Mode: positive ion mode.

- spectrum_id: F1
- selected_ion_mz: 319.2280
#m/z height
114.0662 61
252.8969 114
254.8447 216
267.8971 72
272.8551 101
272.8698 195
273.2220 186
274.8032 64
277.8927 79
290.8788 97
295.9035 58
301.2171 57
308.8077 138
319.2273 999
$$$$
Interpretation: Mass differences fit H2O to 301.2171, CH2O2 to 273.2220. Fragments with one fitting formula: 114.0662 C4H8N3O+. CE 25.

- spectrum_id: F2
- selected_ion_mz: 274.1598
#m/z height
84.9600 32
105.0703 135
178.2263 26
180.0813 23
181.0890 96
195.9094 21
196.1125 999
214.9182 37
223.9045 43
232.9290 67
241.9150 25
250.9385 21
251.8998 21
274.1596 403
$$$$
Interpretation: Candidate ion formulas, none certain: C20H20N+, score 0.85. Top candidate: [M+H]+ of C20H19N. Under C20H20N+: main product ions: 196.1125 C14H14N+, 105.0703 C8H9+. Mass differences fit C6H6 to 196.1125. CE 25.

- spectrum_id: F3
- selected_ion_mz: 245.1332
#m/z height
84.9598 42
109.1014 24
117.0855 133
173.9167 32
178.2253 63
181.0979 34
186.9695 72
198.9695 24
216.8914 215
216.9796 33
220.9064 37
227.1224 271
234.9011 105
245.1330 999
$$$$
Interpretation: Mass differences fit H2O to 227.1224. Fragments with one fitting formula: 109.1014 C8H13+. CE 25.

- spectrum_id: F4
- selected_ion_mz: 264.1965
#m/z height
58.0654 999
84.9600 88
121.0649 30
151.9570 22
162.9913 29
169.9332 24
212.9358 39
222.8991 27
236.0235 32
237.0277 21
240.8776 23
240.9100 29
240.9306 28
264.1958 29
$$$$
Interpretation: Candidate ion formulas, none certain: C16H26NO2+, score 0.11. Fragments with one fitting formula: 58.0654 C3H8N+. CE 25.

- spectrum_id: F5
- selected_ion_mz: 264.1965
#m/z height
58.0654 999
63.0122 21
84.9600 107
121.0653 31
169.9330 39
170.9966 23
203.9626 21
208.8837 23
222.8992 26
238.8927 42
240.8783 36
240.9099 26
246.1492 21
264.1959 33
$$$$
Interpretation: Candidate ion formulas, none certain: C16H26NO2+, score 0.26. Fragments with one fitting formula: 58.0654 C3H8N+. CE 25.

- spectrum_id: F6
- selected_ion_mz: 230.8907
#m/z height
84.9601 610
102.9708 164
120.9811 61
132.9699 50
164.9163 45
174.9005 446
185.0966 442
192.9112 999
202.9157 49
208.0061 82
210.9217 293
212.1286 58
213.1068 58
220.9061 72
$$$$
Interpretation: Likely inorganic or metal-containing ion. CE 25.

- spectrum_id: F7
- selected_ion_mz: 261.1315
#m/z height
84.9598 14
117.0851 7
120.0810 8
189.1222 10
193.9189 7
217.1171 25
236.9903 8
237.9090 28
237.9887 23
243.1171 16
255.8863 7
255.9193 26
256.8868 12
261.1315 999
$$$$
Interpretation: Fragments with one fitting formula: 120.0810 C8H10N+. Often a marker: 120.0810 (phenylalanine immonium); isomers are possible. CE 25.

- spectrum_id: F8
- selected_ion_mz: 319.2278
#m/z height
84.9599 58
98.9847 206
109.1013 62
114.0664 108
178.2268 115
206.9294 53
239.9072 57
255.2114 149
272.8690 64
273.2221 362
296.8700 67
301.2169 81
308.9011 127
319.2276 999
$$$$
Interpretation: Best ion formula, uncertain: C20H31O3+. CE 25.

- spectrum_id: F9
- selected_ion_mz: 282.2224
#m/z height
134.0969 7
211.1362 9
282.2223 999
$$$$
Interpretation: Ion formula C20H28N+; adduct and structure open. CE 25.
Peaks: 134.0969 = C9H12N+ | 211.1362 = C15H17N+• | 282.2223 = C20H28N+ (precursor)

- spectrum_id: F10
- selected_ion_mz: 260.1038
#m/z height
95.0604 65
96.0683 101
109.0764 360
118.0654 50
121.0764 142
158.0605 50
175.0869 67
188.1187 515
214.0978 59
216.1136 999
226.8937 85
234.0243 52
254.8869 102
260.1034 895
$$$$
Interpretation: C13H14N3O3+; most likely C13H13N3O3 as [M+H]+. No structure assigned. CE 25.
Peaks: 95.0604 = C5H7N2+ | 109.0764 = C6H9N2+ | 118.0654 = C8H8N+ | 121.0764 = C7H9N2+ | 158.0605 = C10H8NO+ | 175.0869 = C10H11N2O+ loss of C3H3NO2 | 188.1187 = C11H14N3+ loss of C2O3 | 214.0978 = C12H12N3O+ loss of CH2O2 | 216.1136 = C12H14N3O+ loss of CO2 | 260.1034 = C13H14N3O3+ (precursor)

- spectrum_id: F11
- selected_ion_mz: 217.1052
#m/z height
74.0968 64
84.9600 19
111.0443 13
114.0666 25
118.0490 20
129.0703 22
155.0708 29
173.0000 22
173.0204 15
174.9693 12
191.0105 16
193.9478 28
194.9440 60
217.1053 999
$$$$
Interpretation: Fragments with one fitting formula: 129.0703 C10H9+, 114.0666 C4H8N3O+, 74.0968 C4H12N+. CE 25.

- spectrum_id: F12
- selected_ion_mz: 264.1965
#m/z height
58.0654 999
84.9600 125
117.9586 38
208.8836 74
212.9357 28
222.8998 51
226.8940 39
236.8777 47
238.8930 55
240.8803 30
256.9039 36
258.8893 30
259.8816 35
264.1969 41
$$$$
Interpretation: Best ion formula, uncertain: C16H26NO2+. This spectrum alone may not be enough to confirm it. CE 25.
Peaks: 58.0654 = C3H8N+ | 264.1969 = C16H26NO2+ (precursor)
Possible structures for C16H25NO2 [M+H]+ (probability): Tramadol, COc1cccc(C2(O)CCCCC2CN(C)C)c1, p=0.24 | Desvenlafaxine, CN(C)CC(c1ccc(O)cc1)C1(O)CCCCC1, p=0.06 | CC1CCCC(CN(C)C)C1(O)c1cccc(O)c1, p=0.03 | something else, p=0.67

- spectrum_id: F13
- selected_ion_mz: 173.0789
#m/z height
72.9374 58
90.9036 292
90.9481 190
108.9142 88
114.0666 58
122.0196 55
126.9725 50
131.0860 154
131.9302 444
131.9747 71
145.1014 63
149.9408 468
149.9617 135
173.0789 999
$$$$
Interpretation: Best ion formula, uncertain: C6H14NaO4+. This spectrum alone may not be enough to confirm it. Much of the strong signal is not assigned to this ion. CE 25.

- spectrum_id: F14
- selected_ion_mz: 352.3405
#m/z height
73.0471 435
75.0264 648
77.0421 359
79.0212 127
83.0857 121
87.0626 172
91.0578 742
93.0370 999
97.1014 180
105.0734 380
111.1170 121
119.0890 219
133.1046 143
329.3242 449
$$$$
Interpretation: Fragments with one fitting formula: 111.1170 C8H15+, 97.1014 C7H13+, 83.0857 C6H11+. CE 25.

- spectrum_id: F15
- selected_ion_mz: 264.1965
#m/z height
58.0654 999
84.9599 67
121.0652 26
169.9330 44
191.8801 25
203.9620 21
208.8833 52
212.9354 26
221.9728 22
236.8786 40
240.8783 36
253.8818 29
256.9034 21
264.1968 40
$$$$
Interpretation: Candidate ion formulas, none certain: C16H26NO2+, score 0.28. Fragments with one fitting formula: 58.0654 C3H8N+. CE 25.

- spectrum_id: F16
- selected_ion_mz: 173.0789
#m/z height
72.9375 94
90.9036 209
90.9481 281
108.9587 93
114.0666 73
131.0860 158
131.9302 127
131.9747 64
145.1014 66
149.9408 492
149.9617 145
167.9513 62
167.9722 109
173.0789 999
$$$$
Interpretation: Best ion formula, uncertain: C6H14NaO4+. This spectrum alone may not be enough to confirm it. Much of the strong signal is not assigned to this ion. CE 25.

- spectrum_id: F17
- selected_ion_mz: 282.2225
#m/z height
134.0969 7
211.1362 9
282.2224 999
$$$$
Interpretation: Ion formula C20H28N+; adduct and structure open. CE 25.
Peaks: 134.0969 = C9H12N+ | 211.1362 = C15H17N+• | 282.2224 = C20H28N+ (precursor)

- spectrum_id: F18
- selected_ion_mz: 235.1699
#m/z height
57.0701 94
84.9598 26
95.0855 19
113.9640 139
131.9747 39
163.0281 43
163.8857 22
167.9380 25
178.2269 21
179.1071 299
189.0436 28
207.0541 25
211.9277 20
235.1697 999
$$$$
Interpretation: Best ion formula, uncertain: C15H23O2+. CE 25.
Peaks: 57.0701 = C4H9+ | 95.0855 = C7H11+ | 179.1071 = C11H15O2+ loss of C4H8 | 235.1697 = C15H23O2+ (precursor)

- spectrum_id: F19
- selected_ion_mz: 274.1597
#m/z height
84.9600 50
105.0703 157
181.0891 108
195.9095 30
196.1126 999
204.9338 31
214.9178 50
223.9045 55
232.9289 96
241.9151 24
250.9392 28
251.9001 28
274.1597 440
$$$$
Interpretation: Candidate ion formulas, none certain: C20H20N+, score 0.91. Top candidate: [M+H]+ of C20H19N. Under C20H20N+: peaks explained: 196.1126 C14H14N+, 105.0703 C8H9+. Mass differences fit C6H6 to 196.1126. CE 25.

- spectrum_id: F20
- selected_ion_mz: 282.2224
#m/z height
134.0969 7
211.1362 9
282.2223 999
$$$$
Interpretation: Ion formula C20H28N+; adduct and structure open. CE 25.
Peaks: 134.0969 = C9H12N+ | 211.1362 = C15H17N+• | 282.2223 = C20H28N+ (precursor)

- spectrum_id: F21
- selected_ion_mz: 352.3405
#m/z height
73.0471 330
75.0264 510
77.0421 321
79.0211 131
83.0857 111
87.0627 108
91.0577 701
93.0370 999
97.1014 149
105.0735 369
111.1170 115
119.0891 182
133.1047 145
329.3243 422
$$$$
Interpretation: Fragments with one fitting formula: 111.1170 C8H15+, 97.1014 C7H13+, 83.0857 C6H11+. CE 25.

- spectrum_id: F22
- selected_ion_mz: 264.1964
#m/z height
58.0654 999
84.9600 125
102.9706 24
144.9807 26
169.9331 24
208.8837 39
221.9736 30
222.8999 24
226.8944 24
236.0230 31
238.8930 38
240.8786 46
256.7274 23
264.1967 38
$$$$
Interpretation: Best ion formula, uncertain: C16H26NO2+. This spectrum alone may not be enough to confirm it. CE 25.
Peaks: 58.0654 = C3H8N+ | 264.1967 = C16H26NO2+ (precursor)
Possible structures for C16H25NO2 [M+H]+ (probability): Tramadol, COc1cccc(C2(O)CCCCC2CN(C)C)c1, p=0.24 | Desvenlafaxine, CN(C)CC(c1ccc(O)cc1)C1(O)CCCCC1, p=0.06 | CC1CCCC(CN(C)C)C1(O)c1cccc(O)c1, p=0.03 | something else, p=0.67

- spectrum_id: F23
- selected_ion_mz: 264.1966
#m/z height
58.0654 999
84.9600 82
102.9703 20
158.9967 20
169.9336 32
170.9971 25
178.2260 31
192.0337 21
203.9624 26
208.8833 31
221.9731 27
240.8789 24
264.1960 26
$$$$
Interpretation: Candidate ion formulas, none certain: C16H26NO2+, score 0.23. Fragments with one fitting formula: 58.0654 C3H8N+. CE 25.

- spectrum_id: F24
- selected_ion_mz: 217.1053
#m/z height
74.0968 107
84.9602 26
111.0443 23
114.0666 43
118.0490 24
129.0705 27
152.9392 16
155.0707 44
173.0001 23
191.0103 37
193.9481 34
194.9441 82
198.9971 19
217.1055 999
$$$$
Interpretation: Fragments with one fitting formula: 129.0705 C10H9+, 114.0666 C4H8N3O+, 111.0443 C6H7O2+, 74.0968 C4H12N+. CE 25.

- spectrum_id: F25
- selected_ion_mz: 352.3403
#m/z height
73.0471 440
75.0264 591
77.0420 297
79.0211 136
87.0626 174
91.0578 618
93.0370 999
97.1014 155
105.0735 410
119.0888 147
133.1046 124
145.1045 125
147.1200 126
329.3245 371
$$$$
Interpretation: Fragments with one fitting formula: 97.1014 C7H13+. CE 25.

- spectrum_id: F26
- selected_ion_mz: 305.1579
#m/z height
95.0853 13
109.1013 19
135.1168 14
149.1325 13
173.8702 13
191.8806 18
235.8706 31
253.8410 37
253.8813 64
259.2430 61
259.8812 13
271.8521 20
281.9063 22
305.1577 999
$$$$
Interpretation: Fragments with one fitting formula: 149.1325 C11H17+, 135.1168 C10H15+, 109.1013 C8H13+, 95.0853 C7H11+. CE 25.

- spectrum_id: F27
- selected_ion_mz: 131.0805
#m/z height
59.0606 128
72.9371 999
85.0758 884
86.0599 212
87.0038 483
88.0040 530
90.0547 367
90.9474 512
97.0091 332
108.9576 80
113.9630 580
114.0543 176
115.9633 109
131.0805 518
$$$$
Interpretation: Ion formula C5H11N2O2+; adduct and structure open. Much of the strong signal is not assigned to this ion. CE 10.

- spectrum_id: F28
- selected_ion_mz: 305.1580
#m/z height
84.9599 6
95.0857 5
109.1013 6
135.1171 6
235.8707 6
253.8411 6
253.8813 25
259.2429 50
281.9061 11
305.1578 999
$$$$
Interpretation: Fragments with one fitting formula: 135.1171 C10H15+, 109.1013 C8H13+, 95.0857 C7H11+. CE 25.

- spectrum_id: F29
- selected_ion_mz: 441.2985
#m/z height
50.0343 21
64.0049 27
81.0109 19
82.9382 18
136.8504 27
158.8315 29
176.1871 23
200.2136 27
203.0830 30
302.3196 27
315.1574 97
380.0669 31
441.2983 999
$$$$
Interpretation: Best ion formula, uncertain: C26H42NaO4+. CE 25.

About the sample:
Source given for the study: Homo sapiens
Title: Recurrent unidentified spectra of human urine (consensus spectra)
